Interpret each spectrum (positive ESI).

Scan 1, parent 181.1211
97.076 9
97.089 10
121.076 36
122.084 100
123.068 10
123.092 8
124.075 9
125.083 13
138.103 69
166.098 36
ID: By mass alone: 166.098 C8H12N3O+, 138.103 C7H12N3+, 125.083 C5H9N4+, 123.092 C7H11N2+, 121.076 C7H9N2+. No formula scored well. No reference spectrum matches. Retention 0.1 min.

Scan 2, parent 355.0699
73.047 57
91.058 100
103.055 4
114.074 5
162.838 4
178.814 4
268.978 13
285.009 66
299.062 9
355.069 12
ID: Reads as siloxane background ion. Retention 0.1 min.

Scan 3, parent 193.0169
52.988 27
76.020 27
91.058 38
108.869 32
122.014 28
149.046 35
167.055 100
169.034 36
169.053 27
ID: Reads as siloxane background ion. Retention 0.1 min.

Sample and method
Acquired on: Q Exactive HF
Preparation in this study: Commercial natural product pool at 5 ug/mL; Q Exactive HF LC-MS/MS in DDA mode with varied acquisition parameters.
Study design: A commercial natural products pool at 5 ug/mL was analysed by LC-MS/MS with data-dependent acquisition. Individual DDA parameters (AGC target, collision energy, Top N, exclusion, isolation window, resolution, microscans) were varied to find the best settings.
Sample: material: commercial natural products pool; dose: 5 ug/mL; method: DDA, microscans 2
Title: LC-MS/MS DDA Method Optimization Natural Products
Tags: Natural compounds, Parameters, DDA
